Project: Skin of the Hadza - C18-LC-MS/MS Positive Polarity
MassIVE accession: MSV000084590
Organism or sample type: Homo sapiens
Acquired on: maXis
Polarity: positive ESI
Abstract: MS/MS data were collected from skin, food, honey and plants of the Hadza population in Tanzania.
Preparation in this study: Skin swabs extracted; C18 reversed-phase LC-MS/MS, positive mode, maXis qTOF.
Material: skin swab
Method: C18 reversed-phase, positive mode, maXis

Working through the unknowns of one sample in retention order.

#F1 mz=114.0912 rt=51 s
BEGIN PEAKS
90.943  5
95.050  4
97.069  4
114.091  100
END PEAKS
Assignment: Ion formula C6H12NO+; adduct and structure open. A better scan would help confirm this.

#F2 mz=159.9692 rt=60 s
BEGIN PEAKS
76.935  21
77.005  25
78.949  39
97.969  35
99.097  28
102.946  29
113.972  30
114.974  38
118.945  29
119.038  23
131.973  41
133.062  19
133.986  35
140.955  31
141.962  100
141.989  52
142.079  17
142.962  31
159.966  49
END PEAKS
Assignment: Likely inorganic or metal-containing ion. A better scan would help confirm this.

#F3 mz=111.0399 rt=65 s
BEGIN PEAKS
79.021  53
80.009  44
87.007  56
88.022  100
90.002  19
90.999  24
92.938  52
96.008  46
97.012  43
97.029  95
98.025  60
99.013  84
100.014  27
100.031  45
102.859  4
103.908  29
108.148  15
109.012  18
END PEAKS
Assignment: Formula: undetermined. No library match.

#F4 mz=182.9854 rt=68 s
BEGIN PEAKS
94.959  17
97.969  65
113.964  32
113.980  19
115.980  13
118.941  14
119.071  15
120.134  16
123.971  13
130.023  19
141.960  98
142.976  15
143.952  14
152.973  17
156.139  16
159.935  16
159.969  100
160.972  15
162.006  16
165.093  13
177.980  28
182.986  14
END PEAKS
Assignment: Likely inorganic or metal-containing ion. A better scan would help confirm this.

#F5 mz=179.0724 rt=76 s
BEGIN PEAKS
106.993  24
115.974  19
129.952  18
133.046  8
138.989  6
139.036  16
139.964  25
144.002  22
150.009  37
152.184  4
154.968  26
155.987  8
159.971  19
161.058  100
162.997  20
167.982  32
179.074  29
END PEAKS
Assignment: Tentative composition C10H11O3+. A better scan would help confirm this. Some main peaks are unassigned, so the spectrum may be mixed.

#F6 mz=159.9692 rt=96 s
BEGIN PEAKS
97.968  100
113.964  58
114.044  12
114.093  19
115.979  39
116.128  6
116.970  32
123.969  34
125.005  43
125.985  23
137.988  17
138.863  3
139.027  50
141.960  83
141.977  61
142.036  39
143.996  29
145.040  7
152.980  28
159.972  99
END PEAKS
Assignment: Mass differences fit CO2 to 115.979, CH2O2 to 113.964. Formula: undetermined. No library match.

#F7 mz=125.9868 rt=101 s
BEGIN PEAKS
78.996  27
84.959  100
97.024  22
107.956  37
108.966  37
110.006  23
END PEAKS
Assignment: Likely inorganic or metal-containing ion. A better scan would help confirm this.

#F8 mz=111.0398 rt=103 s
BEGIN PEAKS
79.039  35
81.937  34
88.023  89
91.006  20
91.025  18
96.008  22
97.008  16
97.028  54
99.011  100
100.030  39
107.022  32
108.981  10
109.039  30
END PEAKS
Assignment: Formula: undetermined. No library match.

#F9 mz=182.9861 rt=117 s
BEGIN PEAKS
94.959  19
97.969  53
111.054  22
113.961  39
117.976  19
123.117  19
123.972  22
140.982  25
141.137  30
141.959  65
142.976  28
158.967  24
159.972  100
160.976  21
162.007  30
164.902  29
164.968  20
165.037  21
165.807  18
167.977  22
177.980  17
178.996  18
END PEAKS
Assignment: Likely inorganic or metal-containing ion. A better scan would help confirm this.

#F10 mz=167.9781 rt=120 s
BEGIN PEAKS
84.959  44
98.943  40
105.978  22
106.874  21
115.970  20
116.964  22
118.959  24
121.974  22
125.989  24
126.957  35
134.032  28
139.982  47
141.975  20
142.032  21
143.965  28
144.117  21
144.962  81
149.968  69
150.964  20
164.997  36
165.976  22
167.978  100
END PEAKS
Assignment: Mass differences fit H2O to 149.968, CO to 139.982. Formula: undetermined. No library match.

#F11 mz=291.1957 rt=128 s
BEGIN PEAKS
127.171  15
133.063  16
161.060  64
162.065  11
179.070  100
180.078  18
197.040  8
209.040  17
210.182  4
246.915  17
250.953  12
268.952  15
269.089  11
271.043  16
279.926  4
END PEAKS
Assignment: Tentatively Octinoxate, CCCCC(CC)COC(=O)C=Cc1ccc(OC)cc1 or a related isomer (C18H26O3, [M+H]+). Likely class: Cinnamic acids and derivatives. A better scan would help confirm this.
Peak assignments: 179.070 = C10H11O3+ loss of C8H16; 161.060 = C10H9O2+ loss of C8H18O
Possible structures for C18H26O3 [M+H]+ (probability): 0.36 Octinoxate, CCCCC(CC)COC(=O)C=Cc1ccc(OC)cc1; 0.64 something else

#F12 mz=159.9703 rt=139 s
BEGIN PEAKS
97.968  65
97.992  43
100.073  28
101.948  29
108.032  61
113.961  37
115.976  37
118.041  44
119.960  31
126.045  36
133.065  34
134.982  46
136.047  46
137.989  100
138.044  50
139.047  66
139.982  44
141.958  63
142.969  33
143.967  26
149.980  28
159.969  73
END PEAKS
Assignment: Likely inorganic or metal-containing ion. A better scan would help confirm this.

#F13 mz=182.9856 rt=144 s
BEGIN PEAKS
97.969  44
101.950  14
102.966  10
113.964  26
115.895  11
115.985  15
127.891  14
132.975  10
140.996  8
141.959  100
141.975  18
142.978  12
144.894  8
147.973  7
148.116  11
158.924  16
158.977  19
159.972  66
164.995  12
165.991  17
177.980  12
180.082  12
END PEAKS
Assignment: Likely inorganic or metal-containing ion. A better scan would help confirm this.

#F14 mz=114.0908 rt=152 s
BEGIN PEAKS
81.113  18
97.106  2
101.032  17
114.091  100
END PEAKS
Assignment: Tentative composition C6H12NO+.

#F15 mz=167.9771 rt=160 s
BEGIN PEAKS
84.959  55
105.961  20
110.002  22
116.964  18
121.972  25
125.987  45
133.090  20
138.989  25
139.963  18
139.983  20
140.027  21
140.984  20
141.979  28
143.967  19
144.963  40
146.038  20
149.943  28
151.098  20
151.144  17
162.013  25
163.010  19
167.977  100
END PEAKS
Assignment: Mass differences fit CO to 139.983, CH2O2 to 121.972. Formula: undetermined. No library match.

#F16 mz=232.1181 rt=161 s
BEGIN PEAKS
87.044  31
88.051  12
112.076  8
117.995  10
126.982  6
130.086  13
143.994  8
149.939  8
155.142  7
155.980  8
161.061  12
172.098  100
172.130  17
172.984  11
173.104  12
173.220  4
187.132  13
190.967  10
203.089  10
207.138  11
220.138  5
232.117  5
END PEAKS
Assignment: Tentative composition C10H18NO5+.
Peak assignments: 232.117 = C10H18NO5+ (precursor); 172.098 = C8H14NO3+ loss of C2H4O2; 161.061 = C10H9O2+ loss of H9NO3; 130.086 = C6H12NO2+ loss of C4H6O3; 112.076 = C6H10NO+ loss of C4H8O4; 87.044 = C4H7O2+ loss of C6H11NO3
Possible structures for C10H17NO5 [M+H]+ (probability): 0.17 2-[acetyl(2-acetyloxyethyl)amino]ethyl acetate, CC(=O)OCCN(CCOC(C)=O)C(C)=O; 0.83 something else

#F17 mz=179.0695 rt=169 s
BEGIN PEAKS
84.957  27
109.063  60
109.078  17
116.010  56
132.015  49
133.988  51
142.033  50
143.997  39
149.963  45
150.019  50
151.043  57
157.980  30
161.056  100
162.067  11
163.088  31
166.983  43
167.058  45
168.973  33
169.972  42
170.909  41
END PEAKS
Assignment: Tentative composition C10H11O3+. A better scan would help confirm this. Some main peaks are unassigned, so the spectrum may be mixed.

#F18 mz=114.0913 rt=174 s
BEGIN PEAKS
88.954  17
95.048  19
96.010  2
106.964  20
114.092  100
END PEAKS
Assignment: Ion formula C6H12NO+; adduct and structure open.

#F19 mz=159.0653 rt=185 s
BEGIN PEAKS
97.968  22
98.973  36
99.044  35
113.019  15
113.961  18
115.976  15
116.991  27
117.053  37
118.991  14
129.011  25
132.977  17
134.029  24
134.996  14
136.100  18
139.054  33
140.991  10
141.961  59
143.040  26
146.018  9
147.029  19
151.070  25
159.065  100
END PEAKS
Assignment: Tentative composition C7H11O4+. A better scan would help confirm this. Some main peaks are unassigned, so the spectrum may be mixed.

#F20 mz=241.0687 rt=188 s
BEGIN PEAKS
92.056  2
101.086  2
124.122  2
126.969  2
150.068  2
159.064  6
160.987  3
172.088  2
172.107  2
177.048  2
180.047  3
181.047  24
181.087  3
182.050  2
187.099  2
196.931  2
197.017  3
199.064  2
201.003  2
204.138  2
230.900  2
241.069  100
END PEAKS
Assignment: Tentative composition C9H14NaO6+.
Peak assignments: 241.069 = C9H14NaO6+ (precursor); 181.047 = C7H10NaO4+ loss of C2H4O2; 159.064 = C5H12NaO4+ loss of C4H2O2
Possible structures for C9H14O6 [M+Na]+ (probability): 0.34 triacetin, CC(=O)OCC(COC(C)=O)OC(C)=O; 0.04 dimethyl 3-acetyloxypentanedioate, COC(=O)CC(CC(=O)OC)OC(C)=O; 0.62 something else

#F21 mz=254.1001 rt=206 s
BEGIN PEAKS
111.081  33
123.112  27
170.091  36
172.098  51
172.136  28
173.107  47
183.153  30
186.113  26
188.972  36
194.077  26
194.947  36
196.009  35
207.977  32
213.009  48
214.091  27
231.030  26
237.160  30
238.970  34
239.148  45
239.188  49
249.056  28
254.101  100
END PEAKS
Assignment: Tentative composition C10H17NNaO5+. This ion alone may not settle the call. Some main peaks are unassigned, so the spectrum may be mixed.

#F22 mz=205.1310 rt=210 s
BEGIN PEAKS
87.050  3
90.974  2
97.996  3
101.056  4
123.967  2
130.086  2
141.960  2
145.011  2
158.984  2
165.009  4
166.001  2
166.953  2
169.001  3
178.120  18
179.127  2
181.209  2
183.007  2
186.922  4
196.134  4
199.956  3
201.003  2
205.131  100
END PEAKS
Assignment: Ion formula C10H18N2NaO+; adduct and structure open. This ion alone may not settle the call.
